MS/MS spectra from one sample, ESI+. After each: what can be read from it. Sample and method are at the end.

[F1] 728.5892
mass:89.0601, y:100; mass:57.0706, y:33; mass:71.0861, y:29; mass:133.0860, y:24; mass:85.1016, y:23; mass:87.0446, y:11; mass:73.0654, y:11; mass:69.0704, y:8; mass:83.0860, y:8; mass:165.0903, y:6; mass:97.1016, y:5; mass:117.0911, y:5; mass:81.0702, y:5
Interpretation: Fragments with one fitting formula: 133.0860 C6H13O3+, 97.1016 C7H13+, 89.0601 C4H9O2+, 87.0446 C4H7O2+, 85.1016 C6H13+, 83.0860 C6H11+, 73.0654 C4H9O+, 71.0861 C5H11+, 69.0704 C5H9+, 57.0706 C4H9+. Retention 530 s.

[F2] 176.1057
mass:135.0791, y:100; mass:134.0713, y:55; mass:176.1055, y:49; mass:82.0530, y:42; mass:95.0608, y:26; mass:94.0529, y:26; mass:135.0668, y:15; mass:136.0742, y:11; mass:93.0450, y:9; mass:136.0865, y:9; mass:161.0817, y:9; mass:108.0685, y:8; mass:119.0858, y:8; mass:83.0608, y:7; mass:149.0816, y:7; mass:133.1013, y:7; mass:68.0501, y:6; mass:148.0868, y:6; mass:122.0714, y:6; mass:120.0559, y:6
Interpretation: Fragments with one fitting formula: 148.0868 C8H10N3+, 136.0865 C7H10N3+, 135.0668 C6H7N4+, 134.0713 C7H8N3+, 133.1013 C10H13+, 122.0714 C6H8N3+, 120.0559 C6H6N3+, 119.0858 C9H11+, 68.0501 C4H6N+. Retention 527 s.

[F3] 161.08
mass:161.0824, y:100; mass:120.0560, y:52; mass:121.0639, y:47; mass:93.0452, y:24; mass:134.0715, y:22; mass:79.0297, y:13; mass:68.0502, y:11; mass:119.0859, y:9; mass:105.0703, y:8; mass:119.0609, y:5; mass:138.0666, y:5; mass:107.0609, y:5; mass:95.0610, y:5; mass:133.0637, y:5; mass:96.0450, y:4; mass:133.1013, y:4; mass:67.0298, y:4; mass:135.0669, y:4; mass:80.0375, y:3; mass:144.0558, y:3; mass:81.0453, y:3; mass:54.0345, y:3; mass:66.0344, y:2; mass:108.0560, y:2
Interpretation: Fragments with one fitting formula: 107.0609 C6H7N2+, 96.0450 C5H6NO+, 95.0610 C5H7N2+, 93.0452 C5H5N2+, 79.0297 C4H3N2+, 68.0502 C4H6N+, 67.0298 C3H3N2+. Retention 525 s.

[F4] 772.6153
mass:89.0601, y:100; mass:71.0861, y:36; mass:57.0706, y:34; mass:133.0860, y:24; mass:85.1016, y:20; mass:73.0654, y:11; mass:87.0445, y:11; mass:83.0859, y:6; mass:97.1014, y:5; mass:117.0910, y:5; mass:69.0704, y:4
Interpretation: Fragments with one fitting formula: 133.0860 C6H13O3+, 89.0601 C4H9O2+, 87.0445 C4H7O2+, 85.1016 C6H13+, 83.0859 C6H11+, 73.0654 C4H9O+, 71.0861 C5H11+, 57.0706 C4H9+. Retention 528 s.

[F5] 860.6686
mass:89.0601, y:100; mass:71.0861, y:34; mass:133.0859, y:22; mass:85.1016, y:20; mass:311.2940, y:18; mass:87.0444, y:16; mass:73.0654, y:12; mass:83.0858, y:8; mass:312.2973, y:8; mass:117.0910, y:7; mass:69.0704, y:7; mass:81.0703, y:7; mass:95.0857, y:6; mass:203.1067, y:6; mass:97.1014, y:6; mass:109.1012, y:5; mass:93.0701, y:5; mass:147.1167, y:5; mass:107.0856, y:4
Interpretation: Fragments with one fitting formula: 133.0859 C6H13O3+, 117.0910 C6H13O2+, 109.1012 C8H13+, 97.1014 C7H13+, 95.0857 C7H11+, 89.0601 C4H9O2+, 87.0444 C4H7O2+, 85.1016 C6H13+, 83.0858 C6H11+, 81.0703 C6H9+, 73.0654 C4H9O+, 71.0861 C5H11+, 69.0704 C5H9+. Retention 528 s.

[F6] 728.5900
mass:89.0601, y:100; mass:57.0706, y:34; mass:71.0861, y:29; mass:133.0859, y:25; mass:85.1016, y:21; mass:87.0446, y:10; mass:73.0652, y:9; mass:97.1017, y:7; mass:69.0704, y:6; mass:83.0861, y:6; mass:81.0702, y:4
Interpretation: Fragments with one fitting formula: 133.0859 C6H13O3+, 97.1017 C7H13+, 89.0601 C4H9O2+, 87.0446 C4H7O2+, 85.1016 C6H13+, 83.0861 C6H11+, 73.0652 C4H9O+, 71.0861 C5H11+, 69.0704 C5H9+, 57.0706 C4H9+. Retention 526 s.

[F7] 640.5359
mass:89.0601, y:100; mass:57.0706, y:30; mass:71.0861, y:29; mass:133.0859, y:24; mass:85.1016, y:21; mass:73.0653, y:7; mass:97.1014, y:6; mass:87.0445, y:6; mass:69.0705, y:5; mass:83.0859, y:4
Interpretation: Fragments with one fitting formula: 133.0859 C6H13O3+, 97.1014 C7H13+, 89.0601 C4H9O2+, 87.0445 C4H7O2+, 85.1016 C6H13+, 73.0653 C4H9O+, 71.0861 C5H11+, 57.0706 C4H9+. Retention 523 s.

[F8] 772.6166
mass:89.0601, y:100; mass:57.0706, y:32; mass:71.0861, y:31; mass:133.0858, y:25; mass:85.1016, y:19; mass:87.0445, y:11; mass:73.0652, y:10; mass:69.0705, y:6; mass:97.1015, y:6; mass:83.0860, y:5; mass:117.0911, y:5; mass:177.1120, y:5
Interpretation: Fragments with one fitting formula: 117.0911 C6H13O2+, 97.1015 C7H13+, 89.0601 C4H9O2+, 87.0445 C4H7O2+, 85.1016 C6H13+, 83.0860 C6H11+, 73.0652 C4H9O+, 71.0861 C5H11+, 69.0705 C5H9+, 57.0706 C4H9+. Retention 531 s.

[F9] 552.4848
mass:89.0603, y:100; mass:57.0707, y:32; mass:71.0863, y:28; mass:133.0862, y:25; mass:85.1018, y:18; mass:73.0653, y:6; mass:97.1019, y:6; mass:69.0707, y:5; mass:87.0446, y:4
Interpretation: Fragments with one fitting formula: 133.0862 C6H13O3+, 97.1019 C7H13+, 89.0603 C4H9O2+, 85.1018 C6H13+, 73.0653 C4H9O+, 71.0863 C5H11+, 69.0707 C5H9+. Retention 525 s.

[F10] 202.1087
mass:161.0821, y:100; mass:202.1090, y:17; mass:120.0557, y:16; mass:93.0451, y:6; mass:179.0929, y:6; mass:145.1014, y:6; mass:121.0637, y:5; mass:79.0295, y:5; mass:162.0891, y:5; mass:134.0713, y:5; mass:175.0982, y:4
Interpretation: Fragments with one fitting formula: 145.1014 C11H13+, 120.0557 C6H6N3+, 93.0451 C5H5N2+, 79.0295 C4H3N2+. Retention 529 s.

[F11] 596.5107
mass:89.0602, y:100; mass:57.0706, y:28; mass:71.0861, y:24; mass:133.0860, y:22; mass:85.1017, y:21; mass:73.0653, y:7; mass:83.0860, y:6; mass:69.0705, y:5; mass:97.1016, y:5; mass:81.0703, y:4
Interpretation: Fragments with one fitting formula: 133.0860 C6H13O3+, 97.1016 C7H13+, 89.0602 C4H9O2+, 85.1017 C6H13+, 83.0860 C6H11+, 73.0653 C4H9O+, 71.0861 C5H11+, 69.0705 C5H9+, 57.0706 C4H9+. Retention 532 s.

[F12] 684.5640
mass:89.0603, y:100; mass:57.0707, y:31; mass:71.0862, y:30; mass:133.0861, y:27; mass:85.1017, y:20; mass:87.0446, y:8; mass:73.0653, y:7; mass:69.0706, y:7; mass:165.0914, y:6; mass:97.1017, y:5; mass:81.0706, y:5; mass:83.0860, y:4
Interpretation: Fragments with one fitting formula: 133.0861 C6H13O3+, 97.1017 C7H13+, 89.0603 C4H9O2+, 87.0446 C4H7O2+, 85.1017 C6H13+, 73.0653 C4H9O+, 71.0862 C5H11+, 69.0706 C5H9+, 57.0707 C4H9+. Retention 526 s.

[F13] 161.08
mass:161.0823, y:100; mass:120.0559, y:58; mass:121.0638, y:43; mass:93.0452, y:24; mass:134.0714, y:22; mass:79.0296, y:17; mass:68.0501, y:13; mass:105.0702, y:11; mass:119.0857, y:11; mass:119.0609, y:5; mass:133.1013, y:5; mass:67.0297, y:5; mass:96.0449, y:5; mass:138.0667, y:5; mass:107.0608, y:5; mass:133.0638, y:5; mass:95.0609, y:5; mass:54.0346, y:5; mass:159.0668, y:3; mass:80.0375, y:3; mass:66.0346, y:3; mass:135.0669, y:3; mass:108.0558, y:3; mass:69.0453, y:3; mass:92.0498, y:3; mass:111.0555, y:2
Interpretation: Fragments with one fitting formula: 107.0608 C6H7N2+, 96.0449 C5H6NO+, 95.0609 C5H7N2+, 93.0452 C5H5N2+, 79.0296 C4H3N2+, 68.0501 C4H6N+, 67.0297 C3H3N2+, 54.0346 C3H4N+. Retention 532 s.

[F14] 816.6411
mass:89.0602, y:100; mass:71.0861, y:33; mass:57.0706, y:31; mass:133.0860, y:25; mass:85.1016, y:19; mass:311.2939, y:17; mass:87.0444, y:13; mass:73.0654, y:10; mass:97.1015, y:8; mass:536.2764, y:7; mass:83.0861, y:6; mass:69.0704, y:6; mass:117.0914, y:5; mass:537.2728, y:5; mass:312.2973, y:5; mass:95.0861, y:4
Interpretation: Fragments with one fitting formula: 133.0860 C6H13O3+, 117.0914 C6H13O2+, 97.1015 C7H13+, 89.0602 C4H9O2+, 87.0444 C4H7O2+, 85.1016 C6H13+, 83.0861 C6H11+, 73.0654 C4H9O+, 71.0861 C5H11+, 69.0704 C5H9+, 57.0706 C4H9+. Retention 531 s.

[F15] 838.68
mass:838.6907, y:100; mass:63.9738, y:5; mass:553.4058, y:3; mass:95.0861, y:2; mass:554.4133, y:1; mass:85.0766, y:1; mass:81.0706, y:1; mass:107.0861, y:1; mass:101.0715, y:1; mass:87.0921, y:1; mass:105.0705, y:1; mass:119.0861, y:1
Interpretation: Ion formula probably C50H93O9+. What was isolated is the M+1 isotope of that ion. Retention 528 s.

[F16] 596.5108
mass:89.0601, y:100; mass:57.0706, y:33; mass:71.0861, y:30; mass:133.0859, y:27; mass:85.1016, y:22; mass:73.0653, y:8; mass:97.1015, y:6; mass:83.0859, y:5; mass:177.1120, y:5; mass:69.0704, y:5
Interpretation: Fragments with one fitting formula: 97.1015 C7H13+, 89.0601 C4H9O2+, 85.1016 C6H13+, 83.0859 C6H11+, 73.0653 C4H9O+, 71.0861 C5H11+, 69.0704 C5H9+, 57.0706 C4H9+. Retention 527 s.

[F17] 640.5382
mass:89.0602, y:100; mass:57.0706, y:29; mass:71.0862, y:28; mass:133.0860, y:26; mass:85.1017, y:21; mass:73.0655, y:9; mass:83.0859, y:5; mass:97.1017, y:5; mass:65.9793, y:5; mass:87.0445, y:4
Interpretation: Fragments with one fitting formula: 133.0860 C6H13O3+, 97.1017 C7H13+, 89.0602 C4H9O2+, 85.1017 C6H13+, 83.0859 C6H11+, 73.0655 C4H9O+, 71.0862 C5H11+, 57.0706 C4H9+. Retention 530 s.

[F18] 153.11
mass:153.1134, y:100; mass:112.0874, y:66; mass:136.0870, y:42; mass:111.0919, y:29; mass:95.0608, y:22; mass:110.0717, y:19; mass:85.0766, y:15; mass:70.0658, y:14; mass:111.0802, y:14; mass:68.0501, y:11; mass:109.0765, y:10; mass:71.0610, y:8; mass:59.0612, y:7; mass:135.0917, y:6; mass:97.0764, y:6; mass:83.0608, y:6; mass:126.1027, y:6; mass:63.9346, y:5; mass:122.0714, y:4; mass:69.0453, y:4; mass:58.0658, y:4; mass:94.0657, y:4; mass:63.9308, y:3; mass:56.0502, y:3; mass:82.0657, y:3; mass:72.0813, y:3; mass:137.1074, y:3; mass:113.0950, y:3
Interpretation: Fragments with one fitting formula: 85.0766 C4H9N2+, 71.0610 C3H7N2+, 70.0658 C4H8N+, 59.0612 C2H7N2+, 58.0658 C3H8N+, 56.0502 C3H6N+. Retention 530 s.

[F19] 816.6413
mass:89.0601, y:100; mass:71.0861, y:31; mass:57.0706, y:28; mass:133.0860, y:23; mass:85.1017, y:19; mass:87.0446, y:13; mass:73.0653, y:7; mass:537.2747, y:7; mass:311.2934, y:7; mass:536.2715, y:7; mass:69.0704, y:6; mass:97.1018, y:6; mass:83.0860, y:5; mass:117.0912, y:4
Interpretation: Fragments with one fitting formula: 133.0860 C6H13O3+, 97.1018 C7H13+, 89.0601 C4H9O2+, 87.0446 C4H7O2+, 85.1017 C6H13+, 73.0653 C4H9O+, 71.0861 C5H11+, 69.0704 C5H9+, 57.0706 C4H9+. Retention 526 s.

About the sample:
Source: Euphorbiaceae
MS platform: Q-Exactive Plus
Preparation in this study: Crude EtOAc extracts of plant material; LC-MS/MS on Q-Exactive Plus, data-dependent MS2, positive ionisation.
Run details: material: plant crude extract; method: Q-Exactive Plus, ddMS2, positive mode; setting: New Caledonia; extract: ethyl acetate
Study: New Caledonian Euphorbiaceae part2
